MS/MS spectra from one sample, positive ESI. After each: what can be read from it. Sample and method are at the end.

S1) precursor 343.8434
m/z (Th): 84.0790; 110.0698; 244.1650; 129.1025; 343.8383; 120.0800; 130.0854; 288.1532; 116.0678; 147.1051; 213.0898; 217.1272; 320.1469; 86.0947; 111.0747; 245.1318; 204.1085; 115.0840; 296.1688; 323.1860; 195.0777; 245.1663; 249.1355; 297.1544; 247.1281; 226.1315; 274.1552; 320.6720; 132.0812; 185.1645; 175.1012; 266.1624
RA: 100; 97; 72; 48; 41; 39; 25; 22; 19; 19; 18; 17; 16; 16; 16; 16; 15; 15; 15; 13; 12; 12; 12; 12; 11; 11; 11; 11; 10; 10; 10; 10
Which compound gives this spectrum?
Low-mass fragments fit 132.0812 C9H10N+, 86.0947 C5H12N+, 84.0790 C5H10N+. Often a marker: 86.0947 (leucine or isoleucine immonium), 84.0790 (lysine or pipecolate immonium); isomers are possible. RT = 0.8 min

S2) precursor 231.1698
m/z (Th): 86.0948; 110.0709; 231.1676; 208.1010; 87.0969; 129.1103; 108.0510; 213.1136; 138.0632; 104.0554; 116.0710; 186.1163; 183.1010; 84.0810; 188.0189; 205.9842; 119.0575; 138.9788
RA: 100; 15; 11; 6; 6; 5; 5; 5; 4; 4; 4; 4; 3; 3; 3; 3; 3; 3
assignment: C5H12N+; -; C11H23N2O3+ (precursor); -; -; -; -; -; -; -; -; -; -; -; -; -; -; -
Best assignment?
Ion C11H23N2O3+, likely [M+H]+ of C11H22N2O3; structure open. Estimated probability 0.90. RT = 0.8 min

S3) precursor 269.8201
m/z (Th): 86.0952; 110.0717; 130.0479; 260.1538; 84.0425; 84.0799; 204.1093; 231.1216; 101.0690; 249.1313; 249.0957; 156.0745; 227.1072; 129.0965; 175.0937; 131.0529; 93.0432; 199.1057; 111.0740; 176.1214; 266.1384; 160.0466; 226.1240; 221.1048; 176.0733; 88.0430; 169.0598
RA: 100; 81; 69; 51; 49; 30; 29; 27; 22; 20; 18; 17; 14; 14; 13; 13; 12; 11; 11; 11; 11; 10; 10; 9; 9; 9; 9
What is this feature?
Unassigned. RT = 0.6 min

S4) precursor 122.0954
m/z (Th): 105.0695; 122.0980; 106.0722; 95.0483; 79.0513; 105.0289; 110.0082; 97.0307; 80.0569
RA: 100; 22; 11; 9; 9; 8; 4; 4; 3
assignment: C8H9+; -; -; -; -; -; -; -; -
Best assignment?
Ion formula C8H12N+; adduct and structure open. This scan alone may not settle the call. Estimated probability 0.96. RT = 0.7 min

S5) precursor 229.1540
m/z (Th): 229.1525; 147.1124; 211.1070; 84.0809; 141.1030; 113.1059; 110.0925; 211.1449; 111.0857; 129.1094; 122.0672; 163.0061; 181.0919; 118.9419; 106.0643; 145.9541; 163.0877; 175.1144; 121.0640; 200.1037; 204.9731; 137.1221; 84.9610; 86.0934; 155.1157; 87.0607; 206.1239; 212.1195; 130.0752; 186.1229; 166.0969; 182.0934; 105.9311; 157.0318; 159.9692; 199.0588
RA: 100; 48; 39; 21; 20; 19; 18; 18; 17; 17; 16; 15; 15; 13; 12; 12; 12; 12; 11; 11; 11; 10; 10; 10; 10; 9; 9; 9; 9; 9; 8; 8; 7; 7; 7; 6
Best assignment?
Ion formula C11H21N2O3+; adduct and structure open. This scan alone may not settle the call. RT = 0.7 min

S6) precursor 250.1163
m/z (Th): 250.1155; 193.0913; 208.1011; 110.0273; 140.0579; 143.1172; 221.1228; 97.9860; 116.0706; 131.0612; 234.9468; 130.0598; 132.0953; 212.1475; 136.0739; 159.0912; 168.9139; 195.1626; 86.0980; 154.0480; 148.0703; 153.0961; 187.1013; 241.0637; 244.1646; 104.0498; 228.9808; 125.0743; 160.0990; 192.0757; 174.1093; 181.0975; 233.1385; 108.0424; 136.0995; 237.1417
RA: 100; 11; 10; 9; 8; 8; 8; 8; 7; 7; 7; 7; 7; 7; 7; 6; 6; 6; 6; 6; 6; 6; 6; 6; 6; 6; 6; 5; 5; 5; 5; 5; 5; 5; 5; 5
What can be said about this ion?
Ion formula C10H17N3NaO3+; adduct and structure open. This ion alone may not settle the call. RT = 0.7 min

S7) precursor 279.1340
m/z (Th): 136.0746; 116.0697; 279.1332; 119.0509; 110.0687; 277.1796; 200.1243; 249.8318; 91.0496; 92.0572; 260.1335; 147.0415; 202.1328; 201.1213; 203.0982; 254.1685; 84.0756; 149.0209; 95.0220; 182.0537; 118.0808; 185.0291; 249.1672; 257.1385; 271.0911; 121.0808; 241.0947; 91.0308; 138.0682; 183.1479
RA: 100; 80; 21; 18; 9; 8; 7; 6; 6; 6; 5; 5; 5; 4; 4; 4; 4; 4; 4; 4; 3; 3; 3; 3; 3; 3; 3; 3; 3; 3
assignment: C8H10NO+; C5H10NO2+; C14H19N2O4+ (precursor); -; -; -; -; -; C2H7N2O2+; -; -; -; -; -; -; -; -; -; -; -; -; -; -; -; -; -; -; -; -; -
Annotation?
[M+H]+ of C14H18N2O4; a weak lead is tyrosyl-proline, NC(Cc1ccc(O)cc1)C(=O)N1CCCC1C(=O)O or something close to it. Likely class: Carboxylic acids and derivatives. Estimated probability 0.57. RT = 0.7 min.
Structure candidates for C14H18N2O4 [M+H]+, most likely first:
  tyrosyl-proline, NC(Cc1ccc(O)cc1)C(=O)N1CCCC1C(=O)O: 43%
  something else: 57%

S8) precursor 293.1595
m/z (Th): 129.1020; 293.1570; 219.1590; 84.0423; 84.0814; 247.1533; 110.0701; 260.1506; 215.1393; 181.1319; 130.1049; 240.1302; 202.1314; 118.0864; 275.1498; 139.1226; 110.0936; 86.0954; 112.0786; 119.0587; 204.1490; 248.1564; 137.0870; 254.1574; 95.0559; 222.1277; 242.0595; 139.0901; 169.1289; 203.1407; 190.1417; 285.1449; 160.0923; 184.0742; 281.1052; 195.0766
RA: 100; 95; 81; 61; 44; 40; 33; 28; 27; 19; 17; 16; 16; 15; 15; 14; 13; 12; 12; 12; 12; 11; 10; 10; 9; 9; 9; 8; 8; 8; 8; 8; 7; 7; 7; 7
assignment: C6H13N2O+; C14H21N4O3+ (precursor); C12H19N4+; -; C5H10N+; C13H19N4O+; C5H8N3+; -; C10H19N2O3+; C10H17N2O+; -; -; -; C5H12NO2+; C14H19N4O2+; C8H15N2+; -; C5H12N+; -; C7H7N2+; C12H18N3+; -; -; -; -; -; -; -; -; -; -; -; -; C12H10NO+; -; C9H11N2O3+
Identity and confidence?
Tentative composition C14H21N4O3+. Estimated probability 0.79. RT = 0.8 min

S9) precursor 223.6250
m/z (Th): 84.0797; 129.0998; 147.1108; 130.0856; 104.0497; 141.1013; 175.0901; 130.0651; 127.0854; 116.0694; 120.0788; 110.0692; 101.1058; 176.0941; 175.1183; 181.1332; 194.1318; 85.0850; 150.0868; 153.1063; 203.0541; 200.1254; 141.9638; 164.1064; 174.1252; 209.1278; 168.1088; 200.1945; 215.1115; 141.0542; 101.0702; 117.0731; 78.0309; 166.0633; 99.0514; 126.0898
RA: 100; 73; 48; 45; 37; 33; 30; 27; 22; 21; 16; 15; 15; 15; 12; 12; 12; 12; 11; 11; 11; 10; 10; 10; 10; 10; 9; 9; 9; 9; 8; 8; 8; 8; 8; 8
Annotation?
Not annotated. RT = 0.5 min

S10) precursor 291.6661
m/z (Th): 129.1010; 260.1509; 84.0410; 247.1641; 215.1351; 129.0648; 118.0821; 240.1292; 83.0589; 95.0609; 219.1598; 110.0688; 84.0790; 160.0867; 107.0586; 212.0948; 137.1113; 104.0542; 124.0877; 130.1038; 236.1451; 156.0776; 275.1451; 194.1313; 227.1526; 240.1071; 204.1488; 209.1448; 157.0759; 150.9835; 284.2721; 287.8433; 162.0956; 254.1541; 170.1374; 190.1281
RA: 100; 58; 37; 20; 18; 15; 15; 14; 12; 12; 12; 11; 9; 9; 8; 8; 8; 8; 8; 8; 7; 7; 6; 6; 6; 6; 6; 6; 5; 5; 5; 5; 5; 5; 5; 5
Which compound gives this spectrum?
Low-mass fragments fit 84.0790 C5H10N+. RT = 0.8 min

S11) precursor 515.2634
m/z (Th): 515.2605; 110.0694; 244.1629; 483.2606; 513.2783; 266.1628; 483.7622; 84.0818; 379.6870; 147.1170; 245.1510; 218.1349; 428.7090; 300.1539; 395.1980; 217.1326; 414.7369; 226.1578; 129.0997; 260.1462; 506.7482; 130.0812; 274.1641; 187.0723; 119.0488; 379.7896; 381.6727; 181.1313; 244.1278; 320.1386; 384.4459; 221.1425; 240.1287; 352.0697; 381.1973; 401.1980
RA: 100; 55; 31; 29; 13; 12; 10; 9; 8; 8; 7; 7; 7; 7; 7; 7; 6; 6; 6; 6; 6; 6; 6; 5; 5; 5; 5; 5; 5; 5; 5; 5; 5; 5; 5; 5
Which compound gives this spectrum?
Low-mass fragments fit 147.1170 C11H15+, 84.0818 C5H10N+. Often a marker: 84.0818 (lysine or pipecolate immonium); isomers are possible. RT = 0.8 min

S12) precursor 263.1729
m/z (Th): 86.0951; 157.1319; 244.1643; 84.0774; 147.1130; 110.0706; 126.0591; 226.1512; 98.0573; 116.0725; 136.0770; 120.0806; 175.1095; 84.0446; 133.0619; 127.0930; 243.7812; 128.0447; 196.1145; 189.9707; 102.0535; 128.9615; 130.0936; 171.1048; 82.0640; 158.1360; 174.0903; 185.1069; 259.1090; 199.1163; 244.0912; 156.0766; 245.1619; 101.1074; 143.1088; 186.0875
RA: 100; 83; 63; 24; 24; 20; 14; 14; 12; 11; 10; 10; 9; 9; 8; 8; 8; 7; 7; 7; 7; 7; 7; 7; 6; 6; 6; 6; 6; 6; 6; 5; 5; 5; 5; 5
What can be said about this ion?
Low-mass fragments fit 102.0535 C4H8NO2+, 101.1074 C5H13N2+, 86.0951 C5H12N+, 84.0446 C4H6NO+. Often a marker: 86.0951 (leucine or isoleucine immonium); isomers are possible. RT = 0.7 min

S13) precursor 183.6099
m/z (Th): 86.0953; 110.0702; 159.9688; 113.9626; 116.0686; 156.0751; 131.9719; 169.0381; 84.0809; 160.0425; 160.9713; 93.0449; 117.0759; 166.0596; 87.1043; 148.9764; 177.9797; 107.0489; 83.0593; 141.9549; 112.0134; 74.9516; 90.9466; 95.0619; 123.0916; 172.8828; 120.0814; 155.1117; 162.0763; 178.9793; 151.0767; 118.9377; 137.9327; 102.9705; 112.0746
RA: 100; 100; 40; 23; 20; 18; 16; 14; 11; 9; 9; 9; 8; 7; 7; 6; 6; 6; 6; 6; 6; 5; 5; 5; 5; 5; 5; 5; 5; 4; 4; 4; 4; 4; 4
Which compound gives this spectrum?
No confident match or formula. RT = 0.5 min

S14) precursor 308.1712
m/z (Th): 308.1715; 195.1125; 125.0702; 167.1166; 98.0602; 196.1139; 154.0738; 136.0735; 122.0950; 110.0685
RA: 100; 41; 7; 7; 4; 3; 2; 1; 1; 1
assignment: C14H22N5O3+ (precursor); C10H15N2O2+; C6H9N2O+; C9H15N2O+; C5H8NO+; -; -; -; -; -
Identity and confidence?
Ion C14H22N5O3+, likely [M+H]+ of C14H21N5O3; structure open. Estimated probability 0.82. RT = 0.6 min

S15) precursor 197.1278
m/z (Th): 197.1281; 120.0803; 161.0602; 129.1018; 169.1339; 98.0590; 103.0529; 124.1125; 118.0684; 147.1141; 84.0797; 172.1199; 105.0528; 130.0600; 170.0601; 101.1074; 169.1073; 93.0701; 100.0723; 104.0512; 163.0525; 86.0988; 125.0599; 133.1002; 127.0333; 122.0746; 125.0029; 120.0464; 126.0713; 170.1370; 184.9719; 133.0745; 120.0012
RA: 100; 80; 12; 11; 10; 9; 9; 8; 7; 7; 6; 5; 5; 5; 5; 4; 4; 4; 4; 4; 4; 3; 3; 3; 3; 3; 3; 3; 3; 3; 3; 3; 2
assignment: C10H17N2O2+ (precursor); C8H10N+; -; C6H13N2O+; C9H17N2O+; C5H8NO+; C8H7+; C8H14N+; -; C6H15N2O2+; C5H10N+; -; -; -; -; C5H13N2+; -; C7H9+; -; -; -; -; C7H9O2+; -; -; -; -; -; -; -; -; -; -
What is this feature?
Tentative composition C10H17N2O2+. Estimated probability 0.54. RT = 0.7 min

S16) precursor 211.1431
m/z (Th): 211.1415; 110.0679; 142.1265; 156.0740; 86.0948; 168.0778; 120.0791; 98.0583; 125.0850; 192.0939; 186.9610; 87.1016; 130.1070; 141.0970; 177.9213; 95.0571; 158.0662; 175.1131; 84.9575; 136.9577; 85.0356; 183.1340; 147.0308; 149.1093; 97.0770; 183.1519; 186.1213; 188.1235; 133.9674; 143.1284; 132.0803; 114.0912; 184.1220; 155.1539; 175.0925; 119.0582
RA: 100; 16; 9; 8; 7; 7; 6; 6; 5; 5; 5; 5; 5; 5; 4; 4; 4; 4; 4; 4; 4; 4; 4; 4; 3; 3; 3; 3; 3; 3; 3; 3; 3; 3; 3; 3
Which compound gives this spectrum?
Tentative composition C11H19N2O2+. This scan alone may not settle the call. RT = 0.6 min

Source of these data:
Organism: Escherichia coli
MS platform: maXis 4G
Extract: solid-phase extraction, methanol eluate
Medium: tryptic soy broth
Material: culture supernatant
Study: AMG Bloom Attack
